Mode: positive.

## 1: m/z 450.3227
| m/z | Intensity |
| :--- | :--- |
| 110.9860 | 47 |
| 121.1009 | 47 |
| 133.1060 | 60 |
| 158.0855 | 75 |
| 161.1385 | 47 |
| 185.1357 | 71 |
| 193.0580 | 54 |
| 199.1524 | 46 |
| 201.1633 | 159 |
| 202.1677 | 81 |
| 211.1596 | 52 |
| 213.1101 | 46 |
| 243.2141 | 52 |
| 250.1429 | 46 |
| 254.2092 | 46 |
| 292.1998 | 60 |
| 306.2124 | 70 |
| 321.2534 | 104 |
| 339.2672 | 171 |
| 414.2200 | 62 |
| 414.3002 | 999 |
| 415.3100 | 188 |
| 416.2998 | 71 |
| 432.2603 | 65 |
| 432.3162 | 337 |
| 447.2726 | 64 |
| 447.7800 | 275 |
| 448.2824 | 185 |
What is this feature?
Likely formula C26H43NO5 ([M+H]+, ion C26H44NO5+). Confidence 0.90. Observed at 3.7 min.
Annotated peaks: 121.1009 = C9H13+; 201.1633 = C15H21+; 213.1101 = C11H17O4+; 250.1429 = C14H20NO3+; 254.2092 = C15H28NO2+ (C11H16O3 lost); 339.2672 = C24H35O+ (C2H9NO4 lost); 414.3002 = C26H40NO3+ (2 H2O lost)
Possible structures for C26H43NO5 [M+H]+ (probability): glycodeoxycholic acid, CC(CCC(=O)NCC(=O)O)C1CCC2C3CCC4CC(O)CCC4(C)C3CC(O)C12C, p=30%; Glycohyodeoxycholic acid, CC(CCC(=O)NCC(=O)O)C1CCC2C3CC(O)C4CC(O)CCC4(C)C3CCC12C, p=6%; something else, p=64%

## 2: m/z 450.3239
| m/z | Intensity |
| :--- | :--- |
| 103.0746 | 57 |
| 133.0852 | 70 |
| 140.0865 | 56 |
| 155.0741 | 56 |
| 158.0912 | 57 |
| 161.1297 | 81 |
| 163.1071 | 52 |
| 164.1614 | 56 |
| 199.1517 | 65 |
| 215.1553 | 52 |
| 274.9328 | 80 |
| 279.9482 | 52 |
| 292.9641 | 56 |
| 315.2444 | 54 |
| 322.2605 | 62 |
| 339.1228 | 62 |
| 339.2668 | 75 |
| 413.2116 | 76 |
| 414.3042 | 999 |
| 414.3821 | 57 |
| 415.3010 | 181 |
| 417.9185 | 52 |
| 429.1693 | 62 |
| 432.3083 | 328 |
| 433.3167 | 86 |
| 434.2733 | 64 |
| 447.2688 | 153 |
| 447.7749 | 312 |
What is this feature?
[M+H]+ of C26H43NO5; best candidate, uncertain: glycodeoxycholic acid, CC(CCC(=O)NCC(=O)O)C1CCC2C3CCC4CC(O)CCC4(C)C3CC(O)C12C. Likely class: Steroids and steroid derivatives. Confidence 0.56. Observed at 3.7 min.
Annotated peaks: 103.0746 = C5H11O2+; 322.2605 = C16H36NO5+ (C10H8 lost); 339.2668 = C24H35O+ (C2H9NO4 lost); 414.3042 = C26H40NO3+ (2 H2O lost); 432.3083 = C26H42NO4+ (H2O lost)
Possible structures for C26H43NO5 [M+H]+ (probability): glycodeoxycholic acid, CC(CCC(=O)NCC(=O)O)C1CCC2C3CCC4CC(O)CCC4(C)C3CC(O)C12C, p=56%; Glycohyodeoxycholic acid, CC(CCC(=O)NCC(=O)O)C1CCC2C3CC(O)C4CC(O)CCC4(C)C3CCC12C, p=9%; something else, p=35%

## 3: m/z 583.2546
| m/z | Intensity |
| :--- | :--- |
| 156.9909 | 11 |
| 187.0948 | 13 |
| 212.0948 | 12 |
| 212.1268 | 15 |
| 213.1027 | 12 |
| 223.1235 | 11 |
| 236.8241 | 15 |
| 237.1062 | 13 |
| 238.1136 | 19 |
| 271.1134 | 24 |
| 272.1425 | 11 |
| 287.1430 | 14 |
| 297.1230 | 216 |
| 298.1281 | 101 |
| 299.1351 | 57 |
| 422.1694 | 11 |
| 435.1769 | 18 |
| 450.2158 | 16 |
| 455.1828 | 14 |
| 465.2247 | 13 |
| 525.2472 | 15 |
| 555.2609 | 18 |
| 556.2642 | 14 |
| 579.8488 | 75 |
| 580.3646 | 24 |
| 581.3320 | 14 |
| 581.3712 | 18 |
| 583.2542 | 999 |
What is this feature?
Ion formula probably C33H35N4O6+. Confidence 0.55. Observed at 3.7 min.
Annotated peaks: 213.1027 = C13H13N2O+; 223.1235 = C15H15N2+; 237.1062 = C8H17N2O6+; 271.1134 = C20H15O+; 287.1430 = C21H19O+; 299.1351 = C12H19N4O5+; 450.2158 = C29H28N3O2+ (C4H7NO4 lost); 525.2472 = C31H33N4O4+ (C2H2O2 lost); 555.2609 = C32H35N4O5+ (CO lost); 583.2542 = C33H35N4O6+ (precursor)
Possible structures for C33H34N4O6 [M+H]+ (probability): C=CC1=C(C)C(=O)NC1=Cc1[nH]c(Cc2[nH]c3c(c2CCC(=O)O)C(C)C2=C(C=C)C(=O)NC2=C3)c(CCC(=O)O)c1C, p=32%; something else, p=68%

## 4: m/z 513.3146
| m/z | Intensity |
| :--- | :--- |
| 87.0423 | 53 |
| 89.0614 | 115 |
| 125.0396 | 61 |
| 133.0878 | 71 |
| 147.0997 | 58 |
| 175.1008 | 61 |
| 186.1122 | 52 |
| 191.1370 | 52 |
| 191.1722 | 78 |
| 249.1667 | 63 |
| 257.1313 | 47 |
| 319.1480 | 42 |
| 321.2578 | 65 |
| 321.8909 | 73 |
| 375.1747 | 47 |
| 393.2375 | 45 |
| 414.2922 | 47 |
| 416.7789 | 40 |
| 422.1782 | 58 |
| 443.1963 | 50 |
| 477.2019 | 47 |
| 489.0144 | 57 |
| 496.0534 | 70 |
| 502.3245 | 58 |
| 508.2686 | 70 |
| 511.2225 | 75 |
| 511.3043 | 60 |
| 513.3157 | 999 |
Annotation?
By mass alone: 89.0614 C4H9O2+, 87.0423 C4H7O2+. Observed at 3.7 min.

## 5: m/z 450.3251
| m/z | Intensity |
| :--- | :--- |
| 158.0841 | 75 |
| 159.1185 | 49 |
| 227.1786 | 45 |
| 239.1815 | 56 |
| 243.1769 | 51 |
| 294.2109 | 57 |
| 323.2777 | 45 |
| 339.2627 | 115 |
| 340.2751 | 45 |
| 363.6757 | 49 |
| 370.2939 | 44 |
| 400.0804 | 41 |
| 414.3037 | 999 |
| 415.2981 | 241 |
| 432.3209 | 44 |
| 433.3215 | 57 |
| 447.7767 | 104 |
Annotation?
Likely formula C26H43NO5 ([M+H]+, ion C26H44NO5+). Likely class: Steroids and steroid derivatives. Confidence 0.88. Observed at 3.8 min.
Annotated peaks: 159.1185 = C12H15+; 227.1786 = C17H23+; 239.1815 = C18H23+; 243.1769 = C17H23O+; 370.2939 = C21H40NO4+ (C5H4O lost); 414.3037 = C26H40NO3+ (2 H2O lost)
Possible structures for C26H43NO5 [M+H]+ (probability): glycodeoxycholic acid, CC(CCC(=O)NCC(=O)O)C1CCC2C3CCC4CC(O)CCC4(C)C3CC(O)C12C, p=30%; Glycohyodeoxycholic acid, CC(CCC(=O)NCC(=O)O)C1CCC2C3CC(O)C4CC(O)CCC4(C)C3CCC12C, p=6%; something else, p=64%

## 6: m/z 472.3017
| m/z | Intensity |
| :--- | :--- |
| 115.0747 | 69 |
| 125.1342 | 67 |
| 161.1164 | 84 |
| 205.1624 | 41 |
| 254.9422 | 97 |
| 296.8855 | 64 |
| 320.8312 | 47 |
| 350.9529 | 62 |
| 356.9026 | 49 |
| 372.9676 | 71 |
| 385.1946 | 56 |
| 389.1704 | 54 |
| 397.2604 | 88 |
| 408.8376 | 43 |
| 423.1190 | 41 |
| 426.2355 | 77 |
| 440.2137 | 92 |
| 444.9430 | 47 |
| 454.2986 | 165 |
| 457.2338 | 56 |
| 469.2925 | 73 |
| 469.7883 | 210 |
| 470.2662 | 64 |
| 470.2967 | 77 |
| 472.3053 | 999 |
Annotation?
Composition C26H43NNaO5+; not identified further. Another ion of the same compound would help confirm this. Observed at 3.8 min.

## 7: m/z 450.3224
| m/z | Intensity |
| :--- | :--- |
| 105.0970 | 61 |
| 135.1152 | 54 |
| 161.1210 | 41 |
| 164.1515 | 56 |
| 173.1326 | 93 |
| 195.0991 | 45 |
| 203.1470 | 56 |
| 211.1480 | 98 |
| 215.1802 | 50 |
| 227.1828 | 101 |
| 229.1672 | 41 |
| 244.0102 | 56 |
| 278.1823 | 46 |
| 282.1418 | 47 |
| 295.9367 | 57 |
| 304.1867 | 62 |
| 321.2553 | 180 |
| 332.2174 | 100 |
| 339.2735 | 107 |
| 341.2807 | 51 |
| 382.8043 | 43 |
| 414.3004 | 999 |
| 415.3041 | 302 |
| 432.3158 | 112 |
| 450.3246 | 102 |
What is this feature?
[M+H]+ of C26H43NO5; best candidate, uncertain: glycodeoxycholic acid, CC(CCC(=O)NCC(=O)O)C1CCC2C3CCC4CC(O)CCC4(C)C3CC(O)C12C. Confidence 0.56. Observed at 3.8 min.
Annotated peaks: 135.1152 = C10H15+; 173.1326 = C13H17+; 211.1480 = C16H19+; 215.1802 = C16H23+; 321.2553 = C24H33+ (C2H11NO5 lost); 341.2807 = C24H37O+ (C2H7NO4 lost); 414.3004 = C26H40NO3+ (2 H2O lost); 432.3158 = C26H42NO4+ (H2O lost); 450.3246 = C26H44NO5+ (precursor)
Possible structures for C26H43NO5 [M+H]+ (probability): glycodeoxycholic acid, CC(CCC(=O)NCC(=O)O)C1CCC2C3CCC4CC(O)CCC4(C)C3CC(O)C12C, p=56%; Glycohyodeoxycholic acid, CC(CCC(=O)NCC(=O)O)C1CCC2C3CC(O)C4CC(O)CCC4(C)C3CCC12C, p=5%; something else, p=39%

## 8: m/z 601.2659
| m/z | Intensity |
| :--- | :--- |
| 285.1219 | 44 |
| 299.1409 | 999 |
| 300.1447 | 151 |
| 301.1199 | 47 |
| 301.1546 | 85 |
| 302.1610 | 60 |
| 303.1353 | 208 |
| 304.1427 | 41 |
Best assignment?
Likely formula C33H36N4O7 ([M+H]+, ion C33H37N4O7+). Likely class: Tetrapyrroles and derivatives. Confidence 0.89. Observed at 3.6 min.
Annotated peaks: 301.1546 = C17H21N2O3+; 302.1610 = C14H24NO6+

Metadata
Species: Homo sapiens
MS platform: maXis
Preparation in this study: Blood plasma untargeted LC-MS/MS on a maXis qTOF, positive mode.
Method: LC-MS/MS positive mode maXis
Time: 120 min after dosing
Treatment: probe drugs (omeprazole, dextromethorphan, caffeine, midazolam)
Material: blood plasma
Clinical group: before antibiotics
Dataset: INN - Drug Metabolism Blood
Keywords: blood, human, mass spectrometry, metabolomics, untargeted, drug metabolism
